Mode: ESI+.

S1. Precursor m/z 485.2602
84.0454	8	C4H6NO+
86.0972	17	C5H12N+
129.0666	11	C5H9N2O2+
132.1012	18	C6H14NO2+
169.1311	3
197.1286	100	C10H17N2O2+
225.1205	7	C6H17N4O5+
243.1344	87	C11H19N2O4+
ID: Best ion formula, uncertain: C22H37N4O8+. Class: Carboxylic acids and derivatives. It comes off at 5.8 min.

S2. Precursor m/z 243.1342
56.0517	15
69.0715	14
84.0456	100	C4H6NO+
86.0979	63
129.0666	12	C5H9N2O2+
132.1021	12	C6H14NO2+
169.1362	3
197.1277	30	C10H17N2O2+ (CH2O2 lost)
ID: Likely formula C11H18N2O4 ([M+H]+, ion C11H19N2O4+). It comes off at 5.8 min.
Structure candidates for C11H18N2O4 [M+H]+, most likely first: 3-(5-butan-2-yl-3,6-dioxopiperazin-2-yl)propanoic acid, CCC(C)C1NC(=O)C(CCC(=O)O)NC1=O: 4% | PyroglutamylIsoleucine, CCC(C)C(NC(=O)C1CCC(=O)N1)C(=O)O: 4% | Pyroglutamylleucine, CC(C)CC(NC(=O)C1CCC(=O)N1)C(=O)O: 4% | something else: 88%

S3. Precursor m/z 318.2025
60.0463	9
72.0827	5
86.0971	34	C5H12N+
87.0556	9	C3H7N2O+
128.1061	9	C7H14NO+
159.1122	6	C7H15N2O2+
173.1030	4
173.1279	100	C8H17N2O2+
201.1225	12	C9H17N2O3+
230.1187	3
231.1687	4
272.1761	6
ID: [M+H]+ of C14H27N3O5; a weak lead is Ser-Val-Leu, CC(C)CC(NC(=O)C(NC(=O)C(N)CO)C(C)C)C(=O)O or something close to it. Class: Carboxylic acids and derivatives. It comes off at 5.8 min.
Structure candidates for C14H27N3O5 [M+H]+, most likely first: Ser-Val-Ile, CCC(C)C(NC(=O)C(NC(=O)C(N)CO)C(C)C)C(=O)O: 20% | Ser-Val-Leu, CC(C)CC(NC(=O)C(NC(=O)C(N)CO)C(C)C)C(=O)O: 15% | Ser-Leu-Val, CC(C)CC(NC(=O)C(N)CO)C(=O)NC(C(=O)O)C(C)C: 7% | something else: 58%

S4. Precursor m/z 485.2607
84.0459	9
86.0973	18	C5H12N+
116.0700	3
129.0652	10	C5H9N2O2+
132.1013	13	C6H14NO2+
169.1302	2
197.1275	89	C10H17N2O2+
225.1213	9
243.1316	100	C6H19N4O6+
243.1694	5	C12H23N2O3+
326.1754	2
ID: Best ion formula, uncertain: C22H37N4O8+. Class: Carboxylic acids and derivatives. It comes off at 5.9 min.

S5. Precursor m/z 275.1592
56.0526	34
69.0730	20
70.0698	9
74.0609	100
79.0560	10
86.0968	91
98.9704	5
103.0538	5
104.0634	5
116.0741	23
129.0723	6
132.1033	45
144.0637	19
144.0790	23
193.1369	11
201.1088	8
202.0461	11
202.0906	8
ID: Low-mass fragments fit 86.0968 C5H12N+, 74.0609 C3H8NO+. Commonly read as 86.0968 (leucine or isoleucine immonium), though other structures fit. It comes off at 5.9 min.

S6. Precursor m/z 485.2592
70.0703	2
84.0454	16	C4H6NO+
86.0966	18	C5H12N+
129.0682	13
132.1029	17	C6H14NO2+
169.1331	7	C9H17N2O+
177.0562	3
183.1062	5
197.1255	100	C5H17N4O4+
213.1138	2
225.1235	5	C11H17N2O3+
243.1326	99	C11H19N2O4+
243.1702	9	C12H23N2O3+
393.0960	4
439.1665	4
467.1711	13
467.2178	2
468.1701	4
ID: Best ion formula, uncertain: C22H37N4O8+. It comes off at 5.9 min.

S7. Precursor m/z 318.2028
55.0575	2
60.0470	10
72.0820	14	C4H10N+
86.0972	39	C5H12N+
87.0552	9	C3H7N2O+
114.0893	5
118.0845	3
128.1066	10	C7H14NO+
159.1122	34	C7H15N2O2+
173.1281	100	C8H17N2O2+
187.1075	4	C8H15N2O3+
201.1226	13	C9H17N2O3+
231.1651	5
272.1597	3
ID: [M+H]+ of C14H27N3O5; a weak lead is Ser-Val-Leu, CC(C)CC(NC(=O)C(NC(=O)C(N)CO)C(C)C)C(=O)O or something close to it. Class: Carboxylic acids and derivatives. It comes off at 5.9 min.
Structure candidates for C14H27N3O5 [M+H]+, most likely first: Ser-Val-Ile, CCC(C)C(NC(=O)C(NC(=O)C(N)CO)C(C)C)C(=O)O: 20% | Ser-Val-Leu, CC(C)CC(NC(=O)C(NC(=O)C(N)CO)C(C)C)C(=O)O: 15% | Ser-Leu-Val, CC(C)CC(NC(=O)C(N)CO)C(=O)NC(C(=O)O)C(C)C: 7% | something else: 58%

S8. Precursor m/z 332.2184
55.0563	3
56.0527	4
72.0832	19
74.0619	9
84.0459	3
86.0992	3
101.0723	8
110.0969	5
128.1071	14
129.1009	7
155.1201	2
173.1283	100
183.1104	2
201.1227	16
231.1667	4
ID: Formula candidates: C15H30N3O5+ (score 0.08, explains 46%). It comes off at 5.9 min.

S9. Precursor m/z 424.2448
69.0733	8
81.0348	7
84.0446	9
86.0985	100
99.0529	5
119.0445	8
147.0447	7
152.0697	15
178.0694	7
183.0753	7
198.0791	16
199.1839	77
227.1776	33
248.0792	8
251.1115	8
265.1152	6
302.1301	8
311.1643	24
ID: Best ion formula, uncertain: C21H34N3O6+. It comes off at 5.9 min.

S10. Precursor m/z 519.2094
70.0674	17
84.0448	5	C4H6NO+
91.0563	5
116.0713	41	C5H10NO2+
119.0504	9	C8H7O+
136.0760	100	C8H10NO+
189.0815	6
207.0273	6
213.0853	14
255.1407	5
262.1116	12	C17H14N2O+•
265.1201	8	C13H17N2O4+
277.1081	5
279.1254	21	C16H15N4O+
279.1383	22	C19H19O2+
281.0507	24	C10H9N4O6+
404.1376	15	C23H20N2O5+•
519.2034	41	C24H31N4O9+ (precursor)
ID: Likely formula C24H30N4O9 ([M+H]+, ion C24H31N4O9+). It comes off at 5.9 min.
Structure candidates, most likely first: O=C(O)CCC(NC(=O)C1CCC(=O)N1)C(=O)NC(Cc1ccc(O)cc1)C(=O)N1CCCC1C(=O)O as [M+H]+ (in silico): 9% | NC(CCC(=O)O)C(=O)NC(CCC(=O)O)C(=O)NC(Cc1ccc(O)cc1)C(=O)N1CCCC1C(=O)O as [M+H-H2O]+ (in silico): 3% | something else: 88%

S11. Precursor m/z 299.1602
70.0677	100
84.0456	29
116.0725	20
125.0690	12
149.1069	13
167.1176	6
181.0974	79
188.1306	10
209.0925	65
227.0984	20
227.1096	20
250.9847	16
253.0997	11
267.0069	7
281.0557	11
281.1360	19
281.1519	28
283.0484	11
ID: Best ion formula, uncertain: C14H23N2O5+. This ion alone may not settle the call. It comes off at 5.9 min.

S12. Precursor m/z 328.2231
70.0666	57
72.0826	6
86.0964	11	C5H12N+
116.0718	5	C5H10NO2+
169.1322	6
183.1489	6	C10H19N2O+
185.1652	3
211.1441	7	C11H19N2O2+
215.1384	100	C10H19N2O3+
328.2200	6	C16H30N3O4+ (precursor)
ID: [M+H]+ of C16H29N3O4; a weak lead is CCC(C)C(NC(=O)C1CCCN1C(=O)C(N)C(C)C)C(=O)O or something close to it. It comes off at 5.9 min.
Structure candidates for C16H29N3O4 [M+H]+, most likely first: Ile-Pro-Val, CCC(C)C(N)C(=O)N1CCCC1C(=O)NC(C(=O)O)C(C)C: 28% | Leu-Pro-Val, CC(C)CC(N)C(=O)N1CCCC1C(=O)NC(C(=O)O)C(C)C: 10% | CCC(C)C(NC(=O)C1CCCN1C(=O)C(N)C(C)C)C(=O)O: 3% | something else: 59%

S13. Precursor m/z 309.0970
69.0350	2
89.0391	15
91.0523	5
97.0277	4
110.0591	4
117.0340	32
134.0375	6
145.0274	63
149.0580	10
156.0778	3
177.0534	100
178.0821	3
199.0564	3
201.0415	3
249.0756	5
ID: Composition C15H17O7+; not identified further. May be an in-source fragment. It comes off at 5.9 min.

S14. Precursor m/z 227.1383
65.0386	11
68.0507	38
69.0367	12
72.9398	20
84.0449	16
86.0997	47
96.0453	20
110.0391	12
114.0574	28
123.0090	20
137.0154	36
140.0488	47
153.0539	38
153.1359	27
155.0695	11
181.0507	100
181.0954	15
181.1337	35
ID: Best ion formula, uncertain: C11H19N2O3+. This ion alone may not settle the call. Much of the strong signal is not assigned to this ion. It comes off at 5.9 min.

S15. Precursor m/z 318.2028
55.0578	5
60.0470	11
72.0825	37
86.0973	20	C5H12N+
87.0569	8
96.0813	2
114.0917	12	C6H12NO+
132.1017	3
159.1119	100	C7H15N2O2+
173.1272	18
187.1054	12
201.1205	4
205.1212	3
ID: [M+H]+ of C14H27N3O5; a weak lead is Ser-Val-Leu, CC(C)CC(NC(=O)C(NC(=O)C(N)CO)C(C)C)C(=O)O or something close to it. Class: Carboxylic acids and derivatives. A better scan would help confirm this. It comes off at 6.0 min.
Structure candidates for C14H27N3O5 [M+H]+, most likely first: Ser-Val-Ile, CCC(C)C(NC(=O)C(NC(=O)C(N)CO)C(C)C)C(=O)O: 18% | Ser-Val-Leu, CC(C)CC(NC(=O)C(NC(=O)C(N)CO)C(C)C)C(=O)O: 13% | Ser-Leu-Val, CC(C)CC(NC(=O)C(N)CO)C(=O)NC(C(=O)O)C(C)C: 6% | something else: 63%

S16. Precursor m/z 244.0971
51.0268	5
68.0513	2
77.0403	33
79.0558	50
93.0708	3
96.0455	57	C5H6NO+
103.0549	100	C8H7+
105.0713	3
107.0500	24	C7H7O+
131.0496	23	C9H7O+
149.0608	4
198.0912	3
244.0970	27	C14H14NO3+ (precursor)
ID: Likely formula C14H13NO3 ([M+H]+, ion C14H14NO3+). It comes off at 6.0 min.

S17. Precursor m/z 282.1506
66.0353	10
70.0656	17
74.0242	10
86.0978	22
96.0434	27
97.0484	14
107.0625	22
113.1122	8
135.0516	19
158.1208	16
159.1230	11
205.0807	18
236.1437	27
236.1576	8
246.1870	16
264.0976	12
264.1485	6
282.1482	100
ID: Best ion formula, uncertain: C14H21N2O4+. The selected precursor is its M+1 isotope peak. It comes off at 6.0 min.

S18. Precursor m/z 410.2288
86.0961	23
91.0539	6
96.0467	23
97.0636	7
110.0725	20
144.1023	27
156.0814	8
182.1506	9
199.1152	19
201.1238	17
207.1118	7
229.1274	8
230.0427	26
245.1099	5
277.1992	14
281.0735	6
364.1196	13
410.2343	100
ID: Low-mass fragments fit 156.0814 C11H10N+, 91.0539 C7H7+, 86.0961 C5H12N+. Commonly read as 91.0539 (benzyl or tropylium), 86.0961 (leucine or isoleucine immonium), though other structures fit. It comes off at 6.0 min.

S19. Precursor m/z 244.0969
51.0264	4
77.0403	29
79.0558	48
91.0548	3
93.0712	2
96.0454	50	C5H6NO+
103.0550	100	C8H7+
105.0713	2
107.0496	23	C7H7O+
121.0634	2
131.0495	21	C9H7O+
149.0602	4
244.0969	25	C14H14NO3+ (precursor)
ID: Likely formula C14H13NO3 ([M+H]+, ion C14H14NO3+). It comes off at 6.0 min.

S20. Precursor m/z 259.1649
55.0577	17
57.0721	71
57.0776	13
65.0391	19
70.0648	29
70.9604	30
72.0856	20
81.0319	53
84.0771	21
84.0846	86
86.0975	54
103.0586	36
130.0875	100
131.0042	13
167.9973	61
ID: Best ion formula, uncertain: C12H23N2O4+. It comes off at 6.0 min.

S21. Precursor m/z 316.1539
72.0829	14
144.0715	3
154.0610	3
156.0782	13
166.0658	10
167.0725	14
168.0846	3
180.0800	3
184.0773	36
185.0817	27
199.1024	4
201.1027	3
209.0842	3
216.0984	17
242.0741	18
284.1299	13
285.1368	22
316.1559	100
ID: Formula candidates: C18H22NO4+ (score 0.88, explains 62%). Assuming C18H22NO4+: peaks explained: 284.1299 C17H18NO3+, 185.0817 C9H13O4+, 184.0773 C12H10NO+, 180.0800 C13H10N+, 166.0658 C12H8N+. Losses from the precursor: CH4O to 284.1299. It comes off at 6.0 min.

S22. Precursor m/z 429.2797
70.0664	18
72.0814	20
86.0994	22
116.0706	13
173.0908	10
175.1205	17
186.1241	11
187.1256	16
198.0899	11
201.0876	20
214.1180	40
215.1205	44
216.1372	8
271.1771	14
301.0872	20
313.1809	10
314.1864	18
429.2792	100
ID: Low-mass fragments fit 116.0706 C5H10NO2+, 72.0814 C4H10N+. It comes off at 6.0 min.

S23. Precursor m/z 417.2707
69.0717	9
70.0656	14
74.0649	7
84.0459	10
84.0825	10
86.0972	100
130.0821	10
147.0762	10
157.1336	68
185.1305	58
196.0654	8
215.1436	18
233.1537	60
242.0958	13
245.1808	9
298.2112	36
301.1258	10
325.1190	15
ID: Low-mass fragments fit 147.0762 C5H11N2O3+, 86.0972 C5H12N+, 70.0656 C4H8N+. Commonly read as 86.0972 (leucine or isoleucine immonium), though other structures fit. It comes off at 6.0 min.

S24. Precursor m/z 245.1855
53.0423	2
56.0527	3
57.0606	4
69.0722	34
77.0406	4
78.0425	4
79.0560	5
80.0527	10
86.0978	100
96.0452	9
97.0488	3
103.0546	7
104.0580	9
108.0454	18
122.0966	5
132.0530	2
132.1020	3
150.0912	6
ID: Best ion formula, uncertain: C12H25N2O3+. May be an in-source fragment. It comes off at 6.1 min.

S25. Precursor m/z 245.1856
53.0420	2
56.0534	4
57.0605	6
58.0673	2
69.0717	41
77.0400	3
79.0562	4
80.0526	10
86.0972	100	C5H12N+
96.0437	5	C5H6NO+
97.0480	3
103.0549	6	C8H7+
104.0575	6
108.0448	13	C6H6NO+
122.0946	3
132.1005	3
150.0907	4
245.1820	3
ID: Best ion formula, uncertain: C12H25N2O3+. May be an in-source fragment. It comes off at 6.1 min.

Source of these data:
Source given for the study: vinegar
Acquired on: Agilent 5977B,  TripleTOF5600
Material: commercial vinegar
Study: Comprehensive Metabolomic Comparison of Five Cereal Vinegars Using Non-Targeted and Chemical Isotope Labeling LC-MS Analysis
